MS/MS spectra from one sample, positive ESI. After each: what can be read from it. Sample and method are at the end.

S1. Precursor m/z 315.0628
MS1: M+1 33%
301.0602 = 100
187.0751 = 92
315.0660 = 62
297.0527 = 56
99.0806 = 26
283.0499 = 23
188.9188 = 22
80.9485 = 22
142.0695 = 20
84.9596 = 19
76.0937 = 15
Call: Precursor loses H2O to 297.0527. Low-mass fragments fit 99.0806 C6H11O+. No formula scored well. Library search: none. Retention 719 s. CE 32.

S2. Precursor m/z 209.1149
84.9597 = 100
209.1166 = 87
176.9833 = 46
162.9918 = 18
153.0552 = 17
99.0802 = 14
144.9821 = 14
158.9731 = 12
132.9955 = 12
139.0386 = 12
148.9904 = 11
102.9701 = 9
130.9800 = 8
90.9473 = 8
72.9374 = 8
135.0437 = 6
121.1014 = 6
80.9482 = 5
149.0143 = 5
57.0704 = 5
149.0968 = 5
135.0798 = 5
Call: Low-mass fragments fit 99.0802 C6H11O+, 57.0704 C4H9+. No formula scored well. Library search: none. The spectrum may be mixed. Retention 722 s. CE 32.

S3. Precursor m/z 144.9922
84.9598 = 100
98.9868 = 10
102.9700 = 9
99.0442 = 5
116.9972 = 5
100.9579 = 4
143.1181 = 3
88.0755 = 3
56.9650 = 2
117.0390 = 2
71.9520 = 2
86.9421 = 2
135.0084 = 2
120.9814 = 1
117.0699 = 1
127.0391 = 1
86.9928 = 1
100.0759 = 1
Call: No formula scored well. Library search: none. The spectrum may be mixed. Retention 724 s. CE 32.

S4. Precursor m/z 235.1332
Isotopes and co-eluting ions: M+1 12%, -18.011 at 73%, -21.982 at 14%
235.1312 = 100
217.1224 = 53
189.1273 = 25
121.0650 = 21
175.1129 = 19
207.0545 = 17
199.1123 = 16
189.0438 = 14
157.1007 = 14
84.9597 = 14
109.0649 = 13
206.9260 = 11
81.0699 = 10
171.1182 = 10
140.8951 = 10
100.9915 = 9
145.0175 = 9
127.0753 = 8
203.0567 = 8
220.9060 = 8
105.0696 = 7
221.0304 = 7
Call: Precursor loses H2O to 217.1224, 2 H2O to 199.1123, CH2O2 to 189.1273, C2H4O2 to 175.1129. Ranked ion formulas (unconfirmed): C14H19O3+ (score 0.92, explains 50%). Assuming C14H19O3+: main product ions: 217.1224 C14H17O2+, 199.1123 C14H15O+, 189.1273 C13H17O+, 157.1007 C12H13+, 127.0753 C7H11O2+, 121.0650 C8H9O+, 109.0649 C7H9O+, 105.0696 C8H9+, 81.0699 C6H9+. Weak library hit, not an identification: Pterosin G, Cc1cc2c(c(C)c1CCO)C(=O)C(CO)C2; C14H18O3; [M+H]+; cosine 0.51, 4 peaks. Retention 725 s. CE 32.

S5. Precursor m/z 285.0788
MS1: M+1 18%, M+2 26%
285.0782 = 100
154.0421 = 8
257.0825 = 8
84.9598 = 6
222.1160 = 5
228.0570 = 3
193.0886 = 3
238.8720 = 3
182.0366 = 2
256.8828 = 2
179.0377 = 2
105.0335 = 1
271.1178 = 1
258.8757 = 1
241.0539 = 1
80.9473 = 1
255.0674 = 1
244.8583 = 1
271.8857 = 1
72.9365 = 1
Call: C16H14ClN2O+; most likely C16H13ClN2O as [M+H]+. No structure assigned. Retention 728 s. CE 32.

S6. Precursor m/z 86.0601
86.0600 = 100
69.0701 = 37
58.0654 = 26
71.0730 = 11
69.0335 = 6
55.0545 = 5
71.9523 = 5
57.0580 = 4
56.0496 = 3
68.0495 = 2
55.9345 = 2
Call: C4H8NO+; most likely C4H7NO as [M+H]+. No structure assigned. The spectrum may be mixed. Retention 728 s. CE 32.

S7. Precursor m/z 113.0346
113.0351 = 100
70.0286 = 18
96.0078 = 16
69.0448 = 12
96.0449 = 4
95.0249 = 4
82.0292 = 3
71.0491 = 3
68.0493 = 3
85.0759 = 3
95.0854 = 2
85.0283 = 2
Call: Tentatively Uracil, O=c1cc[nH]c(=O)[nH]1 (C4H4N2O2, [M+H]+). (p = 0.63) The spectrum may be mixed. Retention 728 s. CE 32.
Ranked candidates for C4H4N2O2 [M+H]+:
  63% Uracil, O=c1cc[nH]c(=O)[nH]1
  37% something else
Fragment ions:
  69.0448 C3H5N2+ (loss of CO2)
  70.0286 C3H4NO+ (loss of HNCO)
  95.0249 C4H3N2O+ (loss of H2O)
  96.0078 C4H2NO2+ (loss of NH3)
  113.0351 C4H5N2O2+ precursor

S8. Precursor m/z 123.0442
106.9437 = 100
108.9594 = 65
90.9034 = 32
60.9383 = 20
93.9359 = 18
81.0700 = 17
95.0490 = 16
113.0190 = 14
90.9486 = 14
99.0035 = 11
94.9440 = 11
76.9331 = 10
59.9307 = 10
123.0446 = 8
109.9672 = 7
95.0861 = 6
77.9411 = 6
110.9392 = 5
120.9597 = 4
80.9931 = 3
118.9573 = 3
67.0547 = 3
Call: Ion formula probably C7H7O2+. Possibly formed in the source. Some main peaks are unassigned, so the spectrum may be mixed. The spectrum may be mixed. Retention 728 s. CE 32.

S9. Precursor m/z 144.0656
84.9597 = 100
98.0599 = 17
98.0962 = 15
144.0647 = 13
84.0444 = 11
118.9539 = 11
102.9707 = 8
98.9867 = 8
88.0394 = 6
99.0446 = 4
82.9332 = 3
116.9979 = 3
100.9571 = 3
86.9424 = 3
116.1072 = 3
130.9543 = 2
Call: Ion formula probably C6H10NO3+. This spectrum alone may not be enough to confirm it. Some main peaks are unassigned, so the spectrum may be mixed. The spectrum may be mixed. Retention 735 s. CE 32.

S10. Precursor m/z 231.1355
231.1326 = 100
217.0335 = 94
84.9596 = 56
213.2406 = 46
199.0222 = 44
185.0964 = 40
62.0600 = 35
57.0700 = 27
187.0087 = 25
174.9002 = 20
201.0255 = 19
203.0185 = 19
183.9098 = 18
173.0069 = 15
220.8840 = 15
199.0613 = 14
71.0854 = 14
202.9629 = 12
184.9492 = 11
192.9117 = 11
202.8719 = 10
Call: Ion formula probably C13H20NaO2+. This ion alone may not settle the call. The spectrum may be mixed. Retention 736 s. CE 32.

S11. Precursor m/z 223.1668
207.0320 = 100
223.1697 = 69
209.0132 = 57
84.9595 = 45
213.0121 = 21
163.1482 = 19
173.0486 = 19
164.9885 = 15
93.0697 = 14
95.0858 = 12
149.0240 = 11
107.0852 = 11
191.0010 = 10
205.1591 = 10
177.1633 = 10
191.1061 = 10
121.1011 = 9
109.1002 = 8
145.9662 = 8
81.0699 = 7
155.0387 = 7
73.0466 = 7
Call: No formula scored well. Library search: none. The spectrum may be mixed. Retention 737 s. CE 32.

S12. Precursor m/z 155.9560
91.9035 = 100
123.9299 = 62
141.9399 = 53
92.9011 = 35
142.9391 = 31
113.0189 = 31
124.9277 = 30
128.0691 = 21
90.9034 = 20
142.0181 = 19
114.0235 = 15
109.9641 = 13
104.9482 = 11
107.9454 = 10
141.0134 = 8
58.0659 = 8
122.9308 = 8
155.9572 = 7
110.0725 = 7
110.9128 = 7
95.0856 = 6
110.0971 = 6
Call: Reads as inorganic or metal-containing ion. (p = 0.80) The spectrum may be mixed. Retention 739 s. CE 32.

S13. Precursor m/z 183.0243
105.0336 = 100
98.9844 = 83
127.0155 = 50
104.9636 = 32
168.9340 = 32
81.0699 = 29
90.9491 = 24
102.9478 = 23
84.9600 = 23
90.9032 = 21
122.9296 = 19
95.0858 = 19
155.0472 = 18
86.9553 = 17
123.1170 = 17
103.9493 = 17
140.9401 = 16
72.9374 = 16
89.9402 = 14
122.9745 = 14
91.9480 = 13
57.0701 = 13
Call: Reads as inorganic or metal-containing ion. (p = 0.80) The spectrum may be mixed. Retention 741 s. CE 32.

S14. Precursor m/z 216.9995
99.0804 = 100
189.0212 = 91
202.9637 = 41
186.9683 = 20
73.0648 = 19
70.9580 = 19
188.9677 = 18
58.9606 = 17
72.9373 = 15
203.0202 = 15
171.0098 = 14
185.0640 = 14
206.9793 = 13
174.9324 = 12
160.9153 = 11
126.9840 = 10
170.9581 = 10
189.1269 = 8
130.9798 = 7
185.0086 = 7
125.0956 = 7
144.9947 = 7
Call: Reads as inorganic or metal-containing ion. (p = 0.80) The spectrum may be mixed. Retention 741 s. CE 32.

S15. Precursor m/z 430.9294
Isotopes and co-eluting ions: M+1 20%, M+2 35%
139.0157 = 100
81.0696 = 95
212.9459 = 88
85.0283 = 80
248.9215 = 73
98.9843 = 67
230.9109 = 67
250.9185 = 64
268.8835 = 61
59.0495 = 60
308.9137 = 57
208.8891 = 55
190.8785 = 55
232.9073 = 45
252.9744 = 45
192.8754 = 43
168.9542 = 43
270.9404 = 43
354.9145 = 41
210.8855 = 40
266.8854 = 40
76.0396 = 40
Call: Reads as inorganic or metal-containing ion. (p = 0.65). Retention 742 s. CE 32.

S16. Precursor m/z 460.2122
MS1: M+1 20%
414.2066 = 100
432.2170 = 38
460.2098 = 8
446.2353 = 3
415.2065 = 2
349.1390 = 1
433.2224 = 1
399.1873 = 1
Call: Precursor loses CO to 432.2170, CH2O2 to 414.2066. Ranked ion formulas (unconfirmed): C28H30NO5+ (score 0.89, explains 72%). The first would be C28H29NO5 as [M+H]+. Assuming C28H30NO5+: peaks explained: 432.2170 C27H30NO4+, 414.2066 C27H28NO3+. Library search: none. Retention 746 s. CE 32.

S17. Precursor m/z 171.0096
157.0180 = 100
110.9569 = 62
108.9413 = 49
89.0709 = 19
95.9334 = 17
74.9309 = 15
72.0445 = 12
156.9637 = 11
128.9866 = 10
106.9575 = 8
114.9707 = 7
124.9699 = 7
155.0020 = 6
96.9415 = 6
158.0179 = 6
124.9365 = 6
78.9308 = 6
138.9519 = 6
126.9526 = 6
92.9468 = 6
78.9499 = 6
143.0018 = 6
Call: Reads as inorganic or metal-containing ion. (p = 0.80) The spectrum may be mixed. Retention 753 s. CE 32.

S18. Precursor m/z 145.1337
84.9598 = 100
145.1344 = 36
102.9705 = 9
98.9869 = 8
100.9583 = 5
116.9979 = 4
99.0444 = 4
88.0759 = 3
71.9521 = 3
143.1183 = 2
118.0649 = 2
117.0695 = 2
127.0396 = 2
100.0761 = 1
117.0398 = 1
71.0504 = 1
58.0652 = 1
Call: Ion formula probably C7H17N2O+. Some main peaks are unassigned, so the spectrum may be mixed. The spectrum may be mixed. Retention 753 s. CE 32.

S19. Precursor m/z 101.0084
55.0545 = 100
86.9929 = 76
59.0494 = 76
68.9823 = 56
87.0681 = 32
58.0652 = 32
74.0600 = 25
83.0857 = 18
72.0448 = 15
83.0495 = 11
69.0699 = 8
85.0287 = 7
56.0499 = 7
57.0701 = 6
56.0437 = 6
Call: Precursor loses CH4O to 68.9823. No formula scored well. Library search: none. The spectrum may be mixed. Retention 753 s. CE 32.

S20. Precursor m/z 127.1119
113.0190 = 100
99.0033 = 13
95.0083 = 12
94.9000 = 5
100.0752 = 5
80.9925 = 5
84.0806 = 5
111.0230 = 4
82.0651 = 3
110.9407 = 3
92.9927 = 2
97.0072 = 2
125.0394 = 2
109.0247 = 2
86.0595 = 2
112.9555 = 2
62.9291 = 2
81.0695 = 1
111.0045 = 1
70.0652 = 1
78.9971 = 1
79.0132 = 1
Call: Ion formula probably C8H15O+. Some main peaks are unassigned, so the spectrum may be mixed. The spectrum may be mixed. Retention 758 s. CE 32.

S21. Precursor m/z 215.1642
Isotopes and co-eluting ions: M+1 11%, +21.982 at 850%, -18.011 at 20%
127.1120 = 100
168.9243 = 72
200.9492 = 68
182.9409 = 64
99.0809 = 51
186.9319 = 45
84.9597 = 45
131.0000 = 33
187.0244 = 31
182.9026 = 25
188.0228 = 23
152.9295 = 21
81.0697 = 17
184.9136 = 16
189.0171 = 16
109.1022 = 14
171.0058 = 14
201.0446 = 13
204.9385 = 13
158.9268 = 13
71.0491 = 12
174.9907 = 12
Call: Ion formula probably C12H23O3+. Retention 758 s. CE 32.

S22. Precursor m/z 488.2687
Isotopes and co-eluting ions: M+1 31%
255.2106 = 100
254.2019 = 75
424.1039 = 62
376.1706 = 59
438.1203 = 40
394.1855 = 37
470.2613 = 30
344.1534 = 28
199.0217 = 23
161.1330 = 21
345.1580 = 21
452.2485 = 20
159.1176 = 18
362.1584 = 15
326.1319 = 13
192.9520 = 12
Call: Precursor loses 2 H2O to 452.2485. Low-mass fragments fit 161.1330 C12H17+. No formula scored well. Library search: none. Retention 763 s. CE 32.

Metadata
Sample origin: Homo sapiens
Acquired on: Thermo Q Exactive HF-X Orbitrap
Preparation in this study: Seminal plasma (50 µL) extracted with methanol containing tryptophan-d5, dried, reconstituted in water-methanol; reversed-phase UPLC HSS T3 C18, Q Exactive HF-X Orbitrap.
Material: NIST SRM 1950 blood plasma
Run type: standard
Sample: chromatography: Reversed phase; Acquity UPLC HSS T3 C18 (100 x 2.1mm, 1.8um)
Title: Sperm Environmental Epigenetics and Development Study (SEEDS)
